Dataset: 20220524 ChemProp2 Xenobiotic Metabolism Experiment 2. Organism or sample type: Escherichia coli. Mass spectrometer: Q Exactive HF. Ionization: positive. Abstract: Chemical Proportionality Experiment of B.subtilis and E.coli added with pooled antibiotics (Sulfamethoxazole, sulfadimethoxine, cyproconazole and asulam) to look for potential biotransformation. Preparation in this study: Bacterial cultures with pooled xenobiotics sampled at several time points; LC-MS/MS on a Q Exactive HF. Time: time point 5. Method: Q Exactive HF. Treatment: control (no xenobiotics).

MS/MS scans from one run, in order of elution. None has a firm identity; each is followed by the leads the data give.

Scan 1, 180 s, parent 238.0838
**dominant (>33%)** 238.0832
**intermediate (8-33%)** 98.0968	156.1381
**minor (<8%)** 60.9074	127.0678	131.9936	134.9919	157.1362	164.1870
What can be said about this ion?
The ion is C13H13NNaO2+. This ion alone may not settle the call.

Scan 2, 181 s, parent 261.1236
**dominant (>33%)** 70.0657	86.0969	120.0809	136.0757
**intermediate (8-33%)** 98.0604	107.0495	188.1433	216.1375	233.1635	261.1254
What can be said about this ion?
Likely cyclo(tyrosyl-prolyl), O=C1NC(Cc2ccc(O)cc2)C(=O)N2CCCC12 or a close isomer (C14H16N2O3, [M+H]+). Likely class: Carboxylic acids and derivatives.
Structure candidates for C14H16N2O3 [M+H]+, most likely first: cyclo(tyrosyl-prolyl), O=C1NC(Cc2ccc(O)cc2)C(=O)N2CCCC12 (0.89) | O=C1NC2CCCN(C2=O)C1Cc1ccc(O)cc1 (0.06) | none of these (0.05)
Fragment ions: m/z 70.0657 C4H8N+ loss of C10H9NO3 | m/z 86.0969 C5H12N+ loss of C9H5NO3 | m/z 98.0604 C5H8NO+ loss of C9H9NO2 | m/z 107.0495 C7H7O+ loss of C7H10N2O2 | m/z 120.0809 C8H10N+ loss of C6H7NO3 | m/z 136.0757 C8H10NO+ loss of C6H7NO2 | m/z 261.1254 C14H17N2O3+ (precursor)

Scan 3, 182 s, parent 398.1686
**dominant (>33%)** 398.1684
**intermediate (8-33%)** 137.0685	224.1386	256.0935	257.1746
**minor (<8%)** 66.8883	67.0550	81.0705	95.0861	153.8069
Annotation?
Best ion formula, uncertain: C19H25N3NaO5+.
Fragment ions: m/z 67.0550 C5H7+ | m/z 81.0705 C6H9+ | m/z 95.0861 C7H11+ | m/z 137.0685 C5H10N2NaO+ | m/z 256.0935 C10H14N3O5+ loss of C9H11Na | m/z 398.1684 C19H25N3NaO5+ (precursor)

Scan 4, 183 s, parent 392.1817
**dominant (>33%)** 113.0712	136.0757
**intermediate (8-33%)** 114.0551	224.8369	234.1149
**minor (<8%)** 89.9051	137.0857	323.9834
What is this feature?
Best ion formula, uncertain: C19H26N3O6+.
Fragment ions: m/z 113.0712 C5H9N2O+ | m/z 114.0551 C5H8NO2+ | m/z 136.0757 C8H10NO+

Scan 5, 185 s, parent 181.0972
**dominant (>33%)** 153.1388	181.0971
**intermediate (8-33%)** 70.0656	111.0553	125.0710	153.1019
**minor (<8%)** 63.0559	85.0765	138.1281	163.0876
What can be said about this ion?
Best ion formula, uncertain: C9H13N2O2+.

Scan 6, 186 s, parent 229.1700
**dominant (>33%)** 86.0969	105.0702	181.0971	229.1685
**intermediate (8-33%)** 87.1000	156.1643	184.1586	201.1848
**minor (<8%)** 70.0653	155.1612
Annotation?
Small ions: 105.0702 C8H9+, 86.0969 C5H12N+, 70.0653 C4H8N+.

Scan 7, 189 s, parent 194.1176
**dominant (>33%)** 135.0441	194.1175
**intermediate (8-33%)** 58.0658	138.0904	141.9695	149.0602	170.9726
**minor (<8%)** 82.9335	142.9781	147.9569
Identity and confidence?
The ion is C11H16NO2+. This scan alone may not settle the call.
Fragment ions: m/z 58.0658 C3H8N+ loss of C8H8O2 | m/z 135.0441 C8H7O2+ loss of C3H9N | m/z 138.0904 C8H12NO+ loss of C3H4O | m/z 149.0602 C9H9O2+ loss of C2H7N | m/z 194.1175 C11H16NO2+ (precursor)

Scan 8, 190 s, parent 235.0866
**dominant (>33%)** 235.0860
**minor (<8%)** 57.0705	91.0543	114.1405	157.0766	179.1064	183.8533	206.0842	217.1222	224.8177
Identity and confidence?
The ion is C15H11N2O+. This scan alone may not settle the call.

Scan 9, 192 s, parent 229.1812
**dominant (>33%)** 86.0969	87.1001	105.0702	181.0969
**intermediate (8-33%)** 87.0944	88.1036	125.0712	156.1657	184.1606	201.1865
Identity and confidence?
Neutral losses: CO to 201.1865, CH3NO to 184.1606.

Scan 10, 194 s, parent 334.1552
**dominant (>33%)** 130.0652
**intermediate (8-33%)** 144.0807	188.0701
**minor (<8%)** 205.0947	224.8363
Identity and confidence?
[M+H]+ of C20H19N3O2; best candidate, uncertain: O=C(O)C(Cc1c[nH]c2ccccc12)NCc1c[nH]c2ccccc12. Likely class: Indoles and derivatives.
Structure candidates for C20H19N3O2 [M+H]+, most likely first: O=C(O)C(Cc1c[nH]c2ccccc12)NCc1c[nH]c2ccccc12 (0.67) | none of these (0.33)
Fragment ions: m/z 130.0652 C9H8N+ | m/z 144.0807 C10H10N+ loss of C10H10N2O2 | m/z 188.0701 C11H10NO2+ loss of C9H10N2

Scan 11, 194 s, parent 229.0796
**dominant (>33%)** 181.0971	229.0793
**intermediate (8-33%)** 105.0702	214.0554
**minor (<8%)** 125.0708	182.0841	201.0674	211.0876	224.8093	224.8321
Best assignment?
Unknown.

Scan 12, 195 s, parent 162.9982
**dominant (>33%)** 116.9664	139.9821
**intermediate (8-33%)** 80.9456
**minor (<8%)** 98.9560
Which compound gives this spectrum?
Reads as inorganic or metal-containing ion.

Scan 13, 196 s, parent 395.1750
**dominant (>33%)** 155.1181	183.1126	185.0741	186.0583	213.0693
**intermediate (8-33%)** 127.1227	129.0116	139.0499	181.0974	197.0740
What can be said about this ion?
Small ions: 155.1181 C8H15N2O+, 139.0499 C6H7N2O2+, 127.1227 C7H15N2+.

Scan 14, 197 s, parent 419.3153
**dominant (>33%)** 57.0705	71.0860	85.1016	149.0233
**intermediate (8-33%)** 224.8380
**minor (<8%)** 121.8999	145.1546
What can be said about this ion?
Ion C26H43O4+, likely [M+H]+ of C26H42O4; structure open. Likely class: Benzene and substituted derivatives.
Structure candidates for C26H42O4 [M+H]+, most likely first: Diisononyl phthalate, CC(C)CCCCCCOC(=O)c1ccccc1C(=O)OCCCCCCC(C)C (0.30) | Bis(3,5,5-trimethylhexyl) phthalate, CC(CCOC(=O)c1ccccc1C(=O)OCCC(C)CC(C)(C)C)CC(C)(C)C (0.05) | bis(2,4-dimethylheptyl) benzene-1,2-dicarboxylate, CCCC(C)CC(C)COC(=O)c1ccccc1C(=O)OCC(C)CC(C)CCC (0.03) | none of these (0.62)
Fragment ions: m/z 57.0705 C4H9+ | m/z 71.0860 C5H11+ | m/z 85.1016 C6H13+ | m/z 149.0233 C8H5O3+

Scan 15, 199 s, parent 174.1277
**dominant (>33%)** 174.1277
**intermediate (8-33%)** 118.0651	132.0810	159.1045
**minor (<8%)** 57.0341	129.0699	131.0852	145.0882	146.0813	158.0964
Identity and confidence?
Likely 2,2,4-Trimethyl-1,2-dihydroquinoline, CC1=CC(C)(C)Nc2ccccc21 (C12H15N, [M+H]+).
Structure candidates for C12H15N [M+H]+, most likely first: 2,2,4-Trimethyl-1,2-dihydroquinoline, CC1=CC(C)(C)Nc2ccccc21 (0.74) | none of these (0.26)
Fragment ions: m/z 118.0651 C8H8N+ loss of C4H8 | m/z 129.0699 C10H9+ loss of C2H7N | m/z 131.0852 C10H11+ loss of C2H5N | m/z 132.0810 C9H10N+ loss of C3H6 | m/z 145.0882 C10H11N+• | m/z 158.0964 C11H12N+ loss of CH4 | m/z 159.1045 C11H13N+• | m/z 174.1277 C12H16N+ (precursor)

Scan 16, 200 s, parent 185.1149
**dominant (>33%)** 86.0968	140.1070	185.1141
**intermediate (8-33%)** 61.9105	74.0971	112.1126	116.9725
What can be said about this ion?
Small ions: 140.1070 C8H14NO+, 112.1126 C7H14N+.

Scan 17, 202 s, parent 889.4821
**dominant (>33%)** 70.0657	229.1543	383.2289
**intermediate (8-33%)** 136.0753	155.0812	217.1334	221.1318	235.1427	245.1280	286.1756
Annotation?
[M+H]+ of C46H64N8O10; a weak lead is CCC(C)C(NC(=O)C1CCCN1C(=O)CNC(=O)C1CCCN1C(=O)C(Cc1ccccc1)NC(=O)C1CCCN1C(=O)C(Cc1ccc(O)cc1)NC(=O)C(N)C(C)C)C(=O)O or something close to it. Likely class: Carboxylic acids and derivatives.
Structure candidates for C46H64N8O10 [M+H]+, most likely first: CCC(C)C(NC(=O)C1CCCN1C(=O)CNC(=O)C1CCCN1C(=O)C(Cc1ccccc1)NC(=O)C1CCCN1C(=O)C(Cc1ccc(O)cc1)NC(=O)C(N)C(C)C)C(=O)O (0.23) | CCC(C)C(NC(=O)C1CCCN1C(=O)CNC(=O)C1CCCN1C(=O)C(Cc1ccccc1)NC(=O)C1CCCN1C(=O)C(NC(=O)C(N)Cc1ccc(O)cc1)C(C)C)C(=O)O (in silico) (0.03) | none of these (0.74)
Fragment ions: m/z 70.0657 C4H8N+ | m/z 136.0753 C8H10NO+ | m/z 155.0812 C7H11N2O2+ | m/z 217.1334 C13H17N2O+ | m/z 221.1318 C17H17+ | m/z 229.1543 C11H21N2O3+ | m/z 235.1427 C11H17N5O+• | m/z 245.1280 C14H17N2O2+ | m/z 286.1756 C13H24N3O4+

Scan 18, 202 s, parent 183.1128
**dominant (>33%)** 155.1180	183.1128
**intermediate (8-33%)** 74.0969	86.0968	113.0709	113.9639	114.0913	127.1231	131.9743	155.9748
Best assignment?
Best ion formula, uncertain: C9H15N2O2+. This spectrum alone may not be enough to confirm it.
Structure candidates for C9H14N2O2 [M+H]+, most likely first: Cyclo(dehydroala-Leu), C=C1NC(=O)C(CC(C)C)NC1=O (0.16) | Cyclo-(dehydroAla-Ile), C=C1NC(=O)C(C(C)CC)NC1=O (0.03) | none of these (0.81)
Fragment ions: m/z 74.0969 C4H12N+ loss of C5H3NO2 | m/z 86.0968 C5H12N+ loss of C4H3NO2 | m/z 113.0709 C5H9N2O+ loss of C4H6O | m/z 114.0913 C6H12NO+ loss of C3H3NO | m/z 127.1231 C7H15N2+ loss of C2O2 | m/z 155.1180 C8H15N2O+ loss of CO | m/z 183.1128 C9H15N2O2+ (precursor)

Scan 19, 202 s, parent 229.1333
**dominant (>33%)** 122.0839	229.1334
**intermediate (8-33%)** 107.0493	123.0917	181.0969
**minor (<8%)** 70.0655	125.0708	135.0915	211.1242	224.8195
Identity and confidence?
Ion C14H17N2O+, likely [M+H]+ of C14H16N2O; structure open.
Structure candidates for C14H16N2O [M+H]+, most likely first: 2-(3,6-dimethylpyrazin-2-yl)-1-phenylethanol, Cc1cnc(C)c(CC(O)c2ccccc2)n1 (0.11) | none of these (0.89)
Fragment ions: m/z 70.0655 C4H8N+ loss of C10H9NO | m/z 107.0493 C7H7O+ loss of C7H10N2 | m/z 122.0839 C7H10N2+• | m/z 123.0917 C7H11N2+ loss of C7H6O | m/z 125.0708 C6H9N2O+ loss of C8H8 | m/z 135.0915 C8H11N2+ loss of C6H6O | m/z 229.1334 C14H17N2O+ (precursor)

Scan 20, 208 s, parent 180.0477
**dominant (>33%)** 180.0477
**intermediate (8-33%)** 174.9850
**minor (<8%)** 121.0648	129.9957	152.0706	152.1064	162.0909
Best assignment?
Best ion formula, uncertain: C9H10NOS+.

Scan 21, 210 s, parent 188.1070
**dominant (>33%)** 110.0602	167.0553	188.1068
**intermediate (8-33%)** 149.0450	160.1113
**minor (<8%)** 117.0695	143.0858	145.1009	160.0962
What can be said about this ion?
The ion is C12H14NO+. This scan alone may not settle the call.

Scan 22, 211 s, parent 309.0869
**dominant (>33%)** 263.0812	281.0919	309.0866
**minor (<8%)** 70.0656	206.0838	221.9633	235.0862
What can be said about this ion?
Likely Flazin, O=C(O)c1cc2c([nH]c3ccccc32)c(-c2ccc(CO)o2)n1 (C17H12N2O4, [M+H]+).
Structure candidates for C17H12N2O4 [M+H]+, most likely first: Flazin, O=C(O)c1cc2c([nH]c3ccccc32)c(-c2ccc(CO)o2)n1 (0.76) | none of these (0.24)
Fragment ions: m/z 263.0812 C16H11N2O2+ loss of CH2O2 | m/z 281.0919 C16H13N2O3+ loss of CO | m/z 309.0866 C17H13N2O4+ (precursor)

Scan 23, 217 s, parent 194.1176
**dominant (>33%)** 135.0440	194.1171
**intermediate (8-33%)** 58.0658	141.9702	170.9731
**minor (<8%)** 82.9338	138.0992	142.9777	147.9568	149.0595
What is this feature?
The ion is C11H16NO2+. This scan alone may not settle the call.
Fragment ions: m/z 58.0658 C3H8N+ loss of C8H8O2 | m/z 135.0440 C8H7O2+ loss of C3H9N | m/z 149.0595 C9H9O2+ loss of C2H7N | m/z 194.1171 C11H16NO2+ (precursor)

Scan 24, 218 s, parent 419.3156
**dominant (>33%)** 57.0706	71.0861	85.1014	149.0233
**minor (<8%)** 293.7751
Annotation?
Ion C26H43O4+, likely [M+H]+ of C26H42O4; structure open. Likely class: Benzene and substituted derivatives.
Structure candidates for C26H42O4 [M+H]+, most likely first: Diisononyl phthalate, CC(C)CCCCCCOC(=O)c1ccccc1C(=O)OCCCCCCC(C)C (0.30) | Bis(3,5,5-trimethylhexyl) phthalate, CC(CCOC(=O)c1ccccc1C(=O)OCCC(C)CC(C)(C)C)CC(C)(C)C (0.05) | bis(2,4-dimethylheptyl) benzene-1,2-dicarboxylate, CCCC(C)CC(C)COC(=O)c1ccccc1C(=O)OCC(C)CC(C)CCC (0.03) | none of these (0.62)
Fragment ions: m/z 57.0706 C4H9+ | m/z 71.0861 C5H11+ | m/z 85.1014 C6H13+ | m/z 149.0233 C8H5O3+

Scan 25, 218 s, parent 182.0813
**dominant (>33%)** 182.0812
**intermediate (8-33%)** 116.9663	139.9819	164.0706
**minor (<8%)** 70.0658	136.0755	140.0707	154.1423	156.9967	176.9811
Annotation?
Best ion formula, uncertain: C9H12NO3+.
Structure candidates for C9H11NO3 [M+H]+, most likely first: 1-(2-amino-6-hydroxy-4-methoxyphenyl)ethanone, COc1cc(N)c(C(C)=O)c(O)c1 (0.06) | CC(=O)c1c(CO)cnc(C)c1O (0.06) | 3-acetyl-4-hydroxy-1,6-dimethylpyridin-2-one, CC(=O)c1c(O)cc(C)n(C)c1=O (0.05) | none of these (0.83)
Fragment ions: m/z 70.0658 C4H8N+ loss of C5H4O3 | m/z 136.0755 C8H10NO+ loss of CH2O2 | m/z 140.0707 C7H10NO2+ loss of C2H2O | m/z 164.0706 C9H10NO2+ loss of H2O | m/z 182.0812 C9H12NO3+ (precursor)

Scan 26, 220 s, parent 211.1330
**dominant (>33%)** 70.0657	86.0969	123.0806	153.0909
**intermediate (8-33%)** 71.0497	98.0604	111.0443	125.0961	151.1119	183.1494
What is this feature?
Neutral losses: C2H4O2 to 151.1119. Small ions: 151.1119 C10H15O+, 125.0961 C8H13O+, 123.0806 C8H11O+, 111.0443 C6H7O2+, 86.0969 C5H12N+.

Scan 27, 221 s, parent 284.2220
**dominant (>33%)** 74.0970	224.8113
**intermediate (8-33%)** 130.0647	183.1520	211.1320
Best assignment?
Best ion formula, uncertain: C16H30NO3+. This scan alone may not settle the call.
Fragment ions: m/z 74.0970 C4H12N+ | m/z 130.0647 C9H8N+ loss of C7H22O3 | m/z 211.1320 C12H19O3+ loss of C4H11N

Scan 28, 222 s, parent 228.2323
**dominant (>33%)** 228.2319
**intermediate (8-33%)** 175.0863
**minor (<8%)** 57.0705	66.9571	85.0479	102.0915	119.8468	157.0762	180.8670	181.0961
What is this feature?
Best ion formula, uncertain: C14H30NO+.

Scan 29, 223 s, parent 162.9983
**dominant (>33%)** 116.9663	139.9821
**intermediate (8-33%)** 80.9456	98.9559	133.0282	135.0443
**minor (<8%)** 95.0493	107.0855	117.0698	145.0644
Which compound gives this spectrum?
Reads as inorganic or metal-containing ion. This scan alone may not settle the call.

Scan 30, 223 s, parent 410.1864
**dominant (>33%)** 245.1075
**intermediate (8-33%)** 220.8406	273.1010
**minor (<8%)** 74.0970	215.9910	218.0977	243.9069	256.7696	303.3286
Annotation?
Best ion formula, uncertain: C26H24N3O2+. This scan alone may not settle the call.
Fragment ions: m/z 74.0970 C4H12N+ | m/z 245.1075 C17H13N2+ loss of C9H11NO2
